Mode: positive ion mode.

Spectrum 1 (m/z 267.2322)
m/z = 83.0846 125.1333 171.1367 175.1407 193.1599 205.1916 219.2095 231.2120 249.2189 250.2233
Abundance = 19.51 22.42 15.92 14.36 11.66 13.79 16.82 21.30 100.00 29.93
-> Composition C17H31O2+; not identified further. tR 7.1 min.

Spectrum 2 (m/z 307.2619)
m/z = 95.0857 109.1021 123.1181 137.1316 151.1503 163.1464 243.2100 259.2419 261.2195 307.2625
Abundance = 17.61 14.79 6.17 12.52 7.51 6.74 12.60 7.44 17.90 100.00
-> Probably FA 18:3 ethyl ester, C20H34O2, as [M+H]+. tR 7.1 min.
Assigned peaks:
- 307.2625 C20H35O2+ (precursor)
- 261.2195 C18H29O+ (C2H6O lost)
- 259.2419 C19H31+ (CH4O2 lost)
- 243.2100 C18H27+ (C2H8O2 lost)
- 137.1316 C10H17+
- 123.1181 C9H15+
- 109.1021 C8H13+
- 95.0857 C7H11+

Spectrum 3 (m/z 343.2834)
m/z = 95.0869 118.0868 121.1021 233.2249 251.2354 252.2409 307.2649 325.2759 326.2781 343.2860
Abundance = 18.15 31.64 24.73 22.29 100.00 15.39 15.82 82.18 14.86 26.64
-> Ion C20H39O4+, likely [M+H]+ of C20H38O4; structure open. tR 7.1 min.
Assigned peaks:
- 343.2860 C20H39O4+ (precursor)
- 325.2759 C20H37O3+ (H2O lost)
- 307.2649 C20H35O2+ (2 H2O lost)
- 251.2354 C17H31O+ (C3H8O3 lost)
- 233.2249 C17H29+
- 121.1021 C9H13+
- 95.0869 C7H11+

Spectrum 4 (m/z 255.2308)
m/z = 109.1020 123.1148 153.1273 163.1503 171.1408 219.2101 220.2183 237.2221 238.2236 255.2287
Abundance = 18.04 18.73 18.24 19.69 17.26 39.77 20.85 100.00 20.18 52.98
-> Precursor loses H2O to 237.2221, 2 H2O to 219.2101. Ranked ion formulas (unconfirmed): C16H31O2+ 0.94. Under C16H31O2+: fragment formulas: 237.2221 C16H29O+, 219.2101 C16H27+, 153.1273 C10H17O+, 109.1020 C8H13+. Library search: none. tR 7.1 min.

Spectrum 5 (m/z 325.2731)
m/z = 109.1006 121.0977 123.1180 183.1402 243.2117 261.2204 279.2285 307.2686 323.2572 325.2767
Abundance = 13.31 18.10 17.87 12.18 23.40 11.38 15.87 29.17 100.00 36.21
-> Composition C20H37O3+; not identified further. tR 7.2 min.

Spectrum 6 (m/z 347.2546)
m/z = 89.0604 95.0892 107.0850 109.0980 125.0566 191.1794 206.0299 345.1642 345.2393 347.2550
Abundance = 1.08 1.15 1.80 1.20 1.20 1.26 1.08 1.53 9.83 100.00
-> Composition C20H36NaO3+; not identified further. Another ion of the same compound would help confirm this. tR 7.2 min.

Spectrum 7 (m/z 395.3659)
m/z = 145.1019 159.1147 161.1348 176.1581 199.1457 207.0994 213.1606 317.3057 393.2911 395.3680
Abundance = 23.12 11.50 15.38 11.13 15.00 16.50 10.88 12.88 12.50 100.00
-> Best ion formula, uncertain: C29H47+. This scan alone may not settle the call. tR 7.2 min.

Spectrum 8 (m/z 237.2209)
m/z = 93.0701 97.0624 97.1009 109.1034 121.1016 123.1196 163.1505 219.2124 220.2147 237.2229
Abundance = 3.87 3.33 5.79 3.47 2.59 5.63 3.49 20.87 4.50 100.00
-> Ion C16H29O+, likely [M+H]+ of C16H28O; structure open. tR 7.2 min.
Structure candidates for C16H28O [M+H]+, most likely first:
- Ambroxide, CC1(C)CCCC2(C)C1CCC1(C)OCCC12 7%
- not listed 93%
Assigned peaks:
- 237.2229 C16H29O+ (precursor)
- 219.2124 C16H27+ (H2O lost)
- 121.1016 C9H13+
- 97.1009 C7H13+
- 93.0701 C7H9+

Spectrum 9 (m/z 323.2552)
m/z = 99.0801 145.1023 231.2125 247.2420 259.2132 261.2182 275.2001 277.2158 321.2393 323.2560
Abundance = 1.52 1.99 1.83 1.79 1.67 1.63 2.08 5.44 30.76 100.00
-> Composition C20H35O3+; not identified further. This scan alone may not settle the call. tR 7.2 min.

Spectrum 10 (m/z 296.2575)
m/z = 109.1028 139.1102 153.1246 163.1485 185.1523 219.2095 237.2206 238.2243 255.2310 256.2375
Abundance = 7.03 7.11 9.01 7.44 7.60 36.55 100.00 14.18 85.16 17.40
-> Best ion formula, uncertain: C18H34NO2+. This scan alone may not settle the call. tR 7.2 min.
Assigned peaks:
- 255.2310 C16H31O2+ (C2H3N lost)
- 237.2206 C16H29O+ (C2H5NO lost)
- 219.2095 C16H27+ (C2H7NO2 lost)
- 185.1523 C11H21O2+
- 163.1485 C12H19+

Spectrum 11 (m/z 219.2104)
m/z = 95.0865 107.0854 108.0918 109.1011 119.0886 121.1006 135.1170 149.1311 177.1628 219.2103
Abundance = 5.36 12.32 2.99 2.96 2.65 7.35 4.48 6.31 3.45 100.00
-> Composition C16H27+; not identified further. This scan alone may not settle the call. tR 7.2 min.
Assigned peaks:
- 219.2103 C16H27+ (precursor)
- 177.1628 C13H21+ (C3H6 lost)
- 135.1170 C10H15+ (C6H12 lost)
- 121.1006 C9H13+ (C7H14 lost)
- 109.1011 C8H13+
- 107.0854 C8H11+
- 95.0865 C7H11+

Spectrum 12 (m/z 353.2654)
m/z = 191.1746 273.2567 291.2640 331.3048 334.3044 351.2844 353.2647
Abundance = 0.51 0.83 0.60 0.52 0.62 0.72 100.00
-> Composition C19H38NaO4+; not identified further. Another ion of the same compound would help confirm this. tR 7.2 min.

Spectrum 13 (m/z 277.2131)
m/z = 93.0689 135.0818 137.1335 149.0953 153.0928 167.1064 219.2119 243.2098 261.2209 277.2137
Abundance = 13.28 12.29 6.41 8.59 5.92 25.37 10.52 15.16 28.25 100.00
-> Best ion formula, uncertain: C16H30NaO2+. tR 7.3 min.

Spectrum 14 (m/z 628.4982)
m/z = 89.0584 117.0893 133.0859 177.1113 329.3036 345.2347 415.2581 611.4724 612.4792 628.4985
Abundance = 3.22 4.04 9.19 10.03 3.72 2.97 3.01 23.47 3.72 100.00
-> Ion C32H70NO10+, likely [M+NH4]+ of C32H66O10; structure open. tR 7.3 min.
Structure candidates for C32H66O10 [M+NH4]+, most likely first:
- CCCCCCCCCCCCCCOCCOCCOCCOCCOCCOCCOCCOCCOCCO 44%
- not listed 56%
Assigned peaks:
- 628.4985 C32H70NO10+ (precursor)
- 611.4724 C32H67O10+ (NH3 lost)
- 329.3036 C20H41O3+
- 177.1113 C8H17O4+
- 133.0859 C6H13O3+

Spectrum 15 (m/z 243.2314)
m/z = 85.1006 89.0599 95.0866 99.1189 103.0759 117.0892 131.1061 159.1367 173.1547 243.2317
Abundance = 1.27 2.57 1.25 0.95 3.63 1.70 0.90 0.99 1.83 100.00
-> Ion C15H31O2+, likely [M+H]+ of C15H30O2; structure open. Likely class: Fatty Acyls. tR 7.3 min.
Structure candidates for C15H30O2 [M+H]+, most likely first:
- Pentadecanoic acid, CCCCCCCCCCCCCCC(=O)O 21%
- Methyl tetradecanoate, CCCCCCCCCCCCCC(=O)OC 6%
- not listed 73%
Assigned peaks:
- 243.2317 C15H31O2+ (precursor)
- 173.1547 C10H21O2+ (C5H10 lost)
- 131.1061 C7H15O2+
- 103.0759 C5H11O2+
- 95.0866 C7H11+
- 85.1006 C6H13+

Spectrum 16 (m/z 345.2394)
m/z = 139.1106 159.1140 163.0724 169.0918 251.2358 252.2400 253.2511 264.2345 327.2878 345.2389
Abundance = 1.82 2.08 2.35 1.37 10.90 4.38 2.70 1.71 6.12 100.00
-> Composition C20H34NaO3+; not identified further. Another ion of the same compound would help confirm this. tR 7.4 min.

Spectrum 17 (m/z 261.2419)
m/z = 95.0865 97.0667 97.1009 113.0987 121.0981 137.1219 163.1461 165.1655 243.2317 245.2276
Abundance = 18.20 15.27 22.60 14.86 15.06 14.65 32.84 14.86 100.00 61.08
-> Best ion formula, uncertain: C15H33O3+. Much of the strong signal is not assigned to this ion. tR 7.4 min.

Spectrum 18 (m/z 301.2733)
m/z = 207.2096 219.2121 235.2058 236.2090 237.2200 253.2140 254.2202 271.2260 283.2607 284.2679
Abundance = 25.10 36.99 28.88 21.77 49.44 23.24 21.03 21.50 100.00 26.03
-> Composition C18H37O3+; not identified further. tR 7.4 min.

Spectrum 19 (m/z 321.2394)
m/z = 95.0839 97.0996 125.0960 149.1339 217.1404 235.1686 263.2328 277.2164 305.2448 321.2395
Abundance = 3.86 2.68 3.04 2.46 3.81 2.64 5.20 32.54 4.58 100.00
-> Best ion formula, uncertain: C18H34NaO3+. This scan alone may not settle the call. tR 7.4 min.

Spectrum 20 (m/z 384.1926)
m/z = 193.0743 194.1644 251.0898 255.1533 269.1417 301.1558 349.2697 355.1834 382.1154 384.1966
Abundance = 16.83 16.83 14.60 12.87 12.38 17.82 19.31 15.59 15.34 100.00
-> Composition C24H27NNaO2+; not identified further. Another ion of the same compound would help confirm this. tR 7.4 min.

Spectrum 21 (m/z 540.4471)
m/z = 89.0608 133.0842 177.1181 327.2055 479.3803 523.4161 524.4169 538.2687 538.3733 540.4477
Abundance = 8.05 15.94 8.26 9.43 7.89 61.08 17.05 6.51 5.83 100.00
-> Best ion formula, uncertain: C28H62NO8+. This scan alone may not settle the call. tR 7.4 min.

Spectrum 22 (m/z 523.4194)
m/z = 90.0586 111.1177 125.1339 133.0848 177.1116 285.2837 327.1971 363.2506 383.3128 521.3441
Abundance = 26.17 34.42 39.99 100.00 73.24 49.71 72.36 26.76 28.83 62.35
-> By mass alone: 125.1339 C9H17+, 111.1177 C8H15+. Formula: undetermined. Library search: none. tR 7.4 min.

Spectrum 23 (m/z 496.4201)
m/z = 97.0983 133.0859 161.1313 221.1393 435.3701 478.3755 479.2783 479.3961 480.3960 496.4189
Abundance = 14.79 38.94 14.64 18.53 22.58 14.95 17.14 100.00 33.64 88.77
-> Best ion formula, uncertain: C26H58NO7+. tR 7.4 min.

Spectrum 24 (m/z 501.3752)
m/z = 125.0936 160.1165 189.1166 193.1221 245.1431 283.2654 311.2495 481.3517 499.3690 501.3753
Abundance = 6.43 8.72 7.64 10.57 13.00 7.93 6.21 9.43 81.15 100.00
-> Best ion formula, uncertain: C26H54NaO7+. Another ion of the same compound would help confirm this. tR 7.4 min.

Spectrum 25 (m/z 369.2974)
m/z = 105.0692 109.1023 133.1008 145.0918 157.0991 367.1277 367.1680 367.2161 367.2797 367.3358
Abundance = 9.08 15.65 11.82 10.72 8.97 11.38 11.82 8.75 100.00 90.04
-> Best ion formula, uncertain: C22H41O4+. This scan alone may not settle the call. Much of the strong signal is not assigned to this ion. tR 7.5 min.

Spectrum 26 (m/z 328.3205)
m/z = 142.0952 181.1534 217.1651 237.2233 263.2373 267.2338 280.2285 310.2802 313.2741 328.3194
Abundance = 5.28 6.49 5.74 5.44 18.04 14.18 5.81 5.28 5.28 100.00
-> Best ion formula, uncertain: C20H42NO2+. tR 7.5 min.

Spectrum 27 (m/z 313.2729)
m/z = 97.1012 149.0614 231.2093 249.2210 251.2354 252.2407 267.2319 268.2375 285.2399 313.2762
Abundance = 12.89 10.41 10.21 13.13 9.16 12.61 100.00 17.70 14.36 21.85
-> Ion C19H37O3+, likely [M+H]+ of C19H36O3; structure open. tR 7.5 min.
Assigned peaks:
- 313.2762 C19H37O3+ (precursor)
- 267.2319 C17H31O2+ (C2H6O lost)
- 251.2354 C17H31O+ (C2H6O2 lost)
- 249.2210 C17H29O+ (C2H8O2 lost)
- 231.2093 C17H27+ (C2H10O3 lost)
- 97.1012 C7H13+

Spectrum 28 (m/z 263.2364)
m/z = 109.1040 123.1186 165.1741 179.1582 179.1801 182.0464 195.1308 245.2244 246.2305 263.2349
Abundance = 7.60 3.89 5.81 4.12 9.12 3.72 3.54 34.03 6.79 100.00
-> Composition C18H31O+; not identified further. This scan alone may not settle the call. tR 7.5 min.

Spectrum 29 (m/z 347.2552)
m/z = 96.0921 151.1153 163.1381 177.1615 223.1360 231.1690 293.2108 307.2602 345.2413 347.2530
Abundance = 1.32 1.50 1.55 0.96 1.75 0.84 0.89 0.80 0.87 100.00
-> Best ion formula, uncertain: C20H36NaO3+. Another ion of the same compound would help confirm this. tR 7.6 min.

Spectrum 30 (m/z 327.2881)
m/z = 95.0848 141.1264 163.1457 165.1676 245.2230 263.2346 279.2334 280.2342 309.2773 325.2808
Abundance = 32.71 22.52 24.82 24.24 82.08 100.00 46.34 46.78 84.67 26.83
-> Composition C20H39O3+; not identified further. tR 7.6 min.

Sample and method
Organism: Homo sapiens
Mass spectrometer: maXis
Preparation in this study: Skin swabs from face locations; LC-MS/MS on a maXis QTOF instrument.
Time: day 1, 8 hours after first use
Treatment: Colgate facial cleanser
Material: facial skin swab
Study: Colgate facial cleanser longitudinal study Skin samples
